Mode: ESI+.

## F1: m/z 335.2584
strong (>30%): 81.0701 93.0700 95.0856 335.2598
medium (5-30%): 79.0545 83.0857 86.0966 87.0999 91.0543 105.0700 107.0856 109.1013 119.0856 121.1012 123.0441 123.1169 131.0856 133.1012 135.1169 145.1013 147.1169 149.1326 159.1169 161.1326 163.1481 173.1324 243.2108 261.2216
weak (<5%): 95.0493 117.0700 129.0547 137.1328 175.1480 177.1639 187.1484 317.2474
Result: By mass alone: 173.1324 C13H17+, 163.1481 C12H19+, 161.1326 C12H17+, 159.1169 C12H15+, 149.1326 C11H17+, 147.1169 C11H15+, 145.1013 C11H13+, 137.1328 C10H17+, 131.0856 C10H11+, 129.0547 C6H9O3+, 123.1169 C9H15+, 123.0441 C7H7O2+, 119.0856 C9H11+, 117.0700 C9H9+, 109.1013 C8H13+, 107.0856 C8H11+, 105.0700 C8H9+, 95.0856 C7H11+, 95.0493 C6H7O+, 93.0700 C7H9+, 91.0543 C7H7+, 86.0966 C5H12N+, 83.0857 C6H11+, 81.0701 C6H9+, 79.0545 C6H7+. Possible markers: 91.0543 (benzyl or tropylium), 86.0966 (leucine or isoleucine immonium). Retention time: 4.0 min.

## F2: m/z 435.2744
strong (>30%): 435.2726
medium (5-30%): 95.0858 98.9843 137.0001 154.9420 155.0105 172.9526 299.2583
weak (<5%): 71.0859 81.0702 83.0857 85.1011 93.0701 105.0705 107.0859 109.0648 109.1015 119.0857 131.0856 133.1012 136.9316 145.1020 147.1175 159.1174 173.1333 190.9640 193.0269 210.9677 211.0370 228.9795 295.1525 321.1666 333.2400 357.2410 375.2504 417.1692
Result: By mass alone: 173.1333 C13H17+, 159.1174 C12H15+, 147.1175 C11H15+, 145.1020 C11H13+, 131.0856 C10H11+, 119.0857 C9H11+, 109.1015 C8H13+, 109.0648 C7H9O+, 107.0859 C8H11+, 105.0705 C8H9+, 95.0858 C7H11+, 93.0701 C7H9+, 85.1011 C6H13+, 83.0857 C6H11+, 81.0702 C6H9+, 71.0859 C5H11+. Retention time: 4.7 min.

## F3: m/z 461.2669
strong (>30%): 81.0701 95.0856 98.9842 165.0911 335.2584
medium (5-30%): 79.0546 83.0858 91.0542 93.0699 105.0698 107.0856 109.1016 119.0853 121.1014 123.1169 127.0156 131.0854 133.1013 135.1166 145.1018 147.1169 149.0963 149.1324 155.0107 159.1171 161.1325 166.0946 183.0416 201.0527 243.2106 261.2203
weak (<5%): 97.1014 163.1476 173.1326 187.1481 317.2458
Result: [M+H]+ of C23H41O7P; a weak lead is CCC=CCC=CCC=CCCCCCCCC(=O)OCC(O)COP(=O)(O)OCC or something close to it. Likely class: Glycerophospholipids. Retention time: 5.3 min.
Possible structures for C23H41O7P [M+H]+ (probability): CCC=CCC=CCC=CCCCCCCCC(=O)OCC(O)COP(=O)(O)OCC, p=25%; CCC=CCC=CCC=CCCCCCCCC(=O)OC(CO)COP(=O)(O)OCC (in silico), p=4%; not listed, p=71%
Peaks: 335.2584 C21H35O3+; 243.2106 C18H27+; 201.0527 C5H14O6P+; 187.1481 C14H19+; 183.0416 C5H12O5P+; 173.1326 C13H17+; 165.0911 C10H13O2+; 163.1476 C12H19+; 161.1325 C12H17+; 159.1171 C12H15+; 155.0107 C3H8O5P+; 149.1324 C11H17+; 149.0963 C10H13O+; 147.1169 C11H15+; 145.1018 C11H13+; 131.0854 C10H11+; 127.0156 C2H8O4P+; 123.1169 C9H15+; 119.0853 C9H11+; 109.1016 C8H13+; 107.0856 C8H11+; 105.0698 C8H9+; 98.9842 H4O4P+; 97.1014 C7H13+; 95.0856 C7H11+; 93.0699 C7H9+; 91.0542 C7H7+; 83.0858 C6H11+; 81.0701 C6H9+; 79.0546 C6H7+

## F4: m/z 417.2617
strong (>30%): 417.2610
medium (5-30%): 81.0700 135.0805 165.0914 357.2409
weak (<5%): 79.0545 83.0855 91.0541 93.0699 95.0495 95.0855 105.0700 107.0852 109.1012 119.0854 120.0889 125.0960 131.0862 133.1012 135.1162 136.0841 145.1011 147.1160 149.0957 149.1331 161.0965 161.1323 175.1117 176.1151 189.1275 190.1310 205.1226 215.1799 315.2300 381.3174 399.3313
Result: Tentative composition C23H38NaO5+. Retention time: 5.1 min.
Peaks: 417.2610 C23H38NaO5+ precursor; 357.2409 C21H34NaO3+ loss of C2H4O2; 315.2300 C19H32NaO2+; 215.1799 C16H23+; 205.1226 C13H17O2+; 189.1275 C13H17O+; 175.1117 C12H15O+; 165.0914 C10H13O2+; 161.1323 C12H17+; 161.0965 C11H13O+; 149.1331 C11H17+; 149.0957 C10H13O+; 147.1160 C11H15+; 145.1011 C11H13+; 135.0805 C9H11O+; 131.0862 C10H11+; 125.0960 C8H13O+; 119.0854 C9H11+; 109.1012 C8H13+; 107.0852 C8H11+; 105.0700 C8H9+; 95.0855 C7H11+; 95.0495 C6H7O+; 93.0699 C7H9+; 91.0541 C7H7+; 83.0855 C6H11+; 81.0700 C6H9+; 79.0545 C6H7+

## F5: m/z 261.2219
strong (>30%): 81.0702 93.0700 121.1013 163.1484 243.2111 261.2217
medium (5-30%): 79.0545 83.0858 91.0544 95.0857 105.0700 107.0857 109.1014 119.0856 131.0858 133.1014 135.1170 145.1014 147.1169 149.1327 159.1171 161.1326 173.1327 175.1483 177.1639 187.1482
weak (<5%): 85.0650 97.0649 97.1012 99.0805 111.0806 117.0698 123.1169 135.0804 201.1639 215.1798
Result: Tentatively the lipid FA 18:3 (C18H30O2, [M+H-H2O]+). Retention time: 5.0 min.
Peaks: 261.2217 C18H29O+ precursor; 243.2111 C18H27+ loss of H2O; 215.1798 C16H23+ loss of C2H6O; 201.1639 C15H21+ loss of C3H8O; 187.1482 C14H19+ loss of C4H10O; 177.1639 C13H21+ loss of C5H8O; 175.1483 C13H19+ loss of C5H10O; 173.1327 C13H17+ loss of C5H12O; 163.1484 C12H19+ loss of C6H10O; 161.1326 C12H17+; 159.1171 C12H15+; 149.1327 C11H17+; 147.1169 C11H15+; 145.1014 C11H13+; 135.0804 C9H11O+; 131.0858 C10H11+; 123.1169 C9H15+; 119.0856 C9H11+; 117.0698 C9H9+; 111.0806 C7H11O+; 109.1014 C8H13+; 107.0857 C8H11+; 105.0700 C8H9+; 99.0805 C6H11O+; 97.1012 C7H13+; 97.0649 C6H9O+; 95.0857 C7H11+; 93.0700 C7H9+; 91.0544 C7H7+; 85.0650 C5H9O+; 83.0858 C6H11+; 81.0702 C6H9+; 79.0545 C6H7+

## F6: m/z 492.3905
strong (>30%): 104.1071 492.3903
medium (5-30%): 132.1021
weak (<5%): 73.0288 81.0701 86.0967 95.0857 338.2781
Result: Candidate ion formulas, none certain: C26H54NO7+ 0.89. By mass alone: 132.1021 C6H14NO2+, 104.1071 C5H14NO+. Possible markers: 104.1071 (choline). Retention time: 5.0 min.

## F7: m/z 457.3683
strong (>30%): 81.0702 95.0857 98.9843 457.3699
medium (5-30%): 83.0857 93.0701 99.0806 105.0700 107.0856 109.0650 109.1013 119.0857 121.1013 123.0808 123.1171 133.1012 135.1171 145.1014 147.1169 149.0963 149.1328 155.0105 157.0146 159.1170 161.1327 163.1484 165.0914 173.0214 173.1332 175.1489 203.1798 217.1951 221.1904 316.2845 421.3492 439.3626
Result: C30H49O3+; most likely C30H48O3 as [M+H]+. No structure assigned. Retention time: 5.0 min.
Peaks: 457.3699 C30H49O3+ precursor; 221.1904 C15H25O+; 217.1951 C16H25+; 203.1798 C15H23+; 175.1489 C13H19+; 173.1332 C13H17+; 165.0914 C10H13O2+; 163.1484 C12H19+; 161.1327 C12H17+; 159.1170 C12H15+; 149.1328 C11H17+; 149.0963 C10H13O+; 147.1169 C11H15+; 145.1014 C11H13+; 123.1171 C9H15+; 123.0808 C8H11O+; 119.0857 C9H11+; 109.1013 C8H13+; 109.0650 C7H9O+; 107.0856 C8H11+; 105.0700 C8H9+; 99.0806 C6H11O+; 95.0857 C7H11+; 93.0701 C7H9+; 83.0857 C6H11+; 81.0702 C6H9+

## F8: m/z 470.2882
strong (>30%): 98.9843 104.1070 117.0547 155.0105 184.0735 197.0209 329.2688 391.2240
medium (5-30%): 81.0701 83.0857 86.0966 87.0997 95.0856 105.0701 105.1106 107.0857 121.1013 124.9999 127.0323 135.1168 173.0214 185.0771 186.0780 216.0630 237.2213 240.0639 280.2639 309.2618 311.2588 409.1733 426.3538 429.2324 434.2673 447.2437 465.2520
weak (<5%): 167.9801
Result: Tentative composition C21H45NO8P+. Retention time: 4.2 min.
Peaks: 434.2673 C21H41NO6P+ loss of 2 H2O; 391.2240 C19H36O6P+ loss of C2H9NO2; 329.2688 C19H37O4+; 311.2588 C19H35O3+; 280.2639 C18H34NO+; 240.0639 C7H15NO6P+; 237.2213 C16H29O+; 216.0630 C5H15NO6P+; 197.0209 C5H10O6P+; 184.0735 C5H15NO4P+; 173.0214 C3H10O6P+; 155.0105 C3H8O5P+; 124.9999 C2H6O4P+; 117.0547 C5H9O3+; 107.0857 C8H11+; 105.0701 C8H9+; 104.1070 C5H14NO+; 98.9843 H4O4P+; 95.0856 C7H11+; 86.0966 C5H12N+; 83.0857 C6H11+; 81.0701 C6H9+

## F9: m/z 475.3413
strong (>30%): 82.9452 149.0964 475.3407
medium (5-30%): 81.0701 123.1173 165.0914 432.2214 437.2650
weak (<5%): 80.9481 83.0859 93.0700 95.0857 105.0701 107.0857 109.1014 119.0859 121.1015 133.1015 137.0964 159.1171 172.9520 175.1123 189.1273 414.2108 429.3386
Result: By mass alone: 165.0914 C10H13O2+, 149.0964 C10H13O+, 123.1173 C9H15+, 109.1014 C8H13+, 95.0857 C7H11+, 93.0700 C7H9+, 81.0701 C6H9+. Retention time: 4.5 min.

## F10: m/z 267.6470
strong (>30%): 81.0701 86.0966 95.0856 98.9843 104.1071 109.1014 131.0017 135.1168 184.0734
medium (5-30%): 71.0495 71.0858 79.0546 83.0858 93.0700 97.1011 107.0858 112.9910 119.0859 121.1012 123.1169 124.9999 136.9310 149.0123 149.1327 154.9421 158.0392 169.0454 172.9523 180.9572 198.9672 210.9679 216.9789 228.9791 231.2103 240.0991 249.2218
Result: No confident match or formula. Retention time: 5.3 min.

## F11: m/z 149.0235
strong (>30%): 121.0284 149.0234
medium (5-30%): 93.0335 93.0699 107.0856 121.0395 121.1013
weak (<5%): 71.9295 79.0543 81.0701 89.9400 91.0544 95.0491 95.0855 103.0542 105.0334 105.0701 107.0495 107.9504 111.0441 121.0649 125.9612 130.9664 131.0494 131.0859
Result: Composition C8H5O3+; not identified further. Retention time: 3.6 min.

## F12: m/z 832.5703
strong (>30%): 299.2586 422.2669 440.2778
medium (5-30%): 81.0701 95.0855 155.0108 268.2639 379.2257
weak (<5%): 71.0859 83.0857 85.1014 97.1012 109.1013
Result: By mass alone: 95.0855 C7H11+, 81.0701 C6H9+. Retention time: 4.5 min.

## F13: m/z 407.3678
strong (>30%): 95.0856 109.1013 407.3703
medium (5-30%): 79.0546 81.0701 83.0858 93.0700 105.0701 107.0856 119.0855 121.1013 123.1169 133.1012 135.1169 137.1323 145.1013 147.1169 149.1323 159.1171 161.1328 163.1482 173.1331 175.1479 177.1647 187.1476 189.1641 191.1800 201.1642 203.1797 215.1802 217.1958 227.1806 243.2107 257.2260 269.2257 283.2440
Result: Candidate ion formulas, none certain: C30H47+ 0.90. Under C30H47+: main product ions: 269.2257 C20H29+, 257.2260 C19H29+, 243.2107 C18H27+, 227.1806 C17H23+, 217.1958 C16H25+, 215.1802 C16H23+, 203.1797 C15H23+, 201.1642 C15H21+, 191.1800 C14H23+, 189.1641 C14H21+, 187.1476 C14H19+, 177.1647 C13H21+, 175.1479 C13H19+, 173.1331 C13H17+, 163.1482 C12H19+, 161.1328 C12H17+, 159.1171 C12H15+, 149.1323 C11H17+, 147.1169 C11H15+, 145.1013 C11H13+, 137.1323 C10H17+, 123.1169 C9H15+, 119.0855 C9H11+, 109.1013 C8H13+, 107.0856 C8H11+, 105.0701 C8H9+, 95.0856 C7H11+, 93.0700 C7H9+, 83.0858 C6H11+, 81.0701 C6H9+, 79.0546 C6H7+. Retention time: 5.1 min.

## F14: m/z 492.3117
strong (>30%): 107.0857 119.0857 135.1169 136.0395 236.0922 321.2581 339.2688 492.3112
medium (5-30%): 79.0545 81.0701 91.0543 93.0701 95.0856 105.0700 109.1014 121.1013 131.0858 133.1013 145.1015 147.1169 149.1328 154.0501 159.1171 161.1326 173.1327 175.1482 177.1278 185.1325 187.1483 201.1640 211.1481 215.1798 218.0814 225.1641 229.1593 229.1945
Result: C31H42NO4+; most likely C31H45NO6 as [M+H-2H2O]+. No structure assigned. Likely class: Steroids and steroid derivatives. Retention time: 4.8 min.
Possible structures for C31H45NO6 [M+H-2H2O]+ (probability): CC(CCC(=O)Nc1ccc(O)c(C(=O)O)c1)C1CCC2C3CCC4CC(O)CCC4(C)C3CC(O)C12C (in silico), p=12%; CC(CCC(=O)Nc1ccc(O)c(C(=O)O)c1)C1CCC2C3C(O)CC4CC(O)CCC4(C)C3CCC12C, p=5%; not listed, p=83%
Peaks: 492.3112 C31H42NO4+ precursor; 339.2688 C24H35O+; 321.2581 C24H33+; 236.0922 C12H14NO4+; 229.1945 C17H25+; 229.1593 C16H21O+; 225.1641 C17H21+; 218.0814 C12H12NO3+; 215.1798 C16H23+; 211.1481 C16H19+; 201.1640 C15H21+; 187.1483 C14H19+; 185.1325 C14H17+; 177.1278 C12H17O+; 175.1482 C13H19+; 173.1327 C13H17+; 161.1326 C12H17+; 159.1171 C12H15+; 154.0501 C7H8NO3+; 149.1328 C11H17+; 147.1169 C11H15+; 145.1015 C11H13+; 136.0395 C7H6NO2+; 131.0858 C10H11+; 119.0857 C9H11+; 109.1014 C8H13+; 107.0857 C8H11+; 105.0700 C8H9+; 95.0856 C7H11+; 93.0701 C7H9+; 91.0543 C7H7+; 81.0701 C6H9+; 79.0545 C6H7+

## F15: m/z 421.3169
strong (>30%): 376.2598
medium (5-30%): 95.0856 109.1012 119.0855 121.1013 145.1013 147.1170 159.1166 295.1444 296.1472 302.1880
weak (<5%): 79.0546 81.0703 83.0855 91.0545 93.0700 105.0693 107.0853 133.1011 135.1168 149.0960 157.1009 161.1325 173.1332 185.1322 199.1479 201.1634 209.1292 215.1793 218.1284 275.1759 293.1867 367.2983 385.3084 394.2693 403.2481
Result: Mass differences fit C2H7N to 376.2598. By mass alone: 159.1166 C12H15+, 147.1170 C11H15+, 145.1013 C11H13+, 119.0855 C9H11+, 109.1012 C8H13+, 95.0856 C7H11+. Retention time: 3.9 min.

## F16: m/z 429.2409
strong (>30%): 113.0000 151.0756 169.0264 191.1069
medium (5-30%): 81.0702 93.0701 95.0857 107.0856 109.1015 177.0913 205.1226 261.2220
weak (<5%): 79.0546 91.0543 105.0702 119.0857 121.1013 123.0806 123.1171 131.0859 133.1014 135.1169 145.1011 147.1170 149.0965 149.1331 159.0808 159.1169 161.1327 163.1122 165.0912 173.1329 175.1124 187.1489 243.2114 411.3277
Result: Candidate ion formulas, none certain: C22H38O6P+ 0.68; C27H34NaO3+ 0.08. The first would be C22H37O6P as [M+H]+. Under C22H38O6P+: fragment formulas: 261.2220 C18H29O+, 205.1226 C13H17O2+, 191.1069 C12H15O2+, 177.0913 C11H13O2+, 169.0264 C4H10O5P+, 151.0756 C9H11O2+, 145.1011 C11H13+, 131.0859 C10H11+, 123.0806 C8H11O+, 113.0000 CH6O4P+, 109.1015 C8H13+, 107.0856 C8H11+, 95.0857 C7H11+, 93.0701 C7H9+, 81.0702 C6H9+, 79.0546 C6H7+. Retention time: 5.1 min.

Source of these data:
The study covers: Homo sapiens, Solanum lycopersicum
Mass spectrometer: Q Exactive
Sample: method: C18-RTshift chromatography, positive mode, Q Exactive; group: mixture percent fecal 1_fecal 2_tomato_serum: 20_40_20_20; extract: 70/30 methanol/water, SPE; material: mixture of extracts
Project: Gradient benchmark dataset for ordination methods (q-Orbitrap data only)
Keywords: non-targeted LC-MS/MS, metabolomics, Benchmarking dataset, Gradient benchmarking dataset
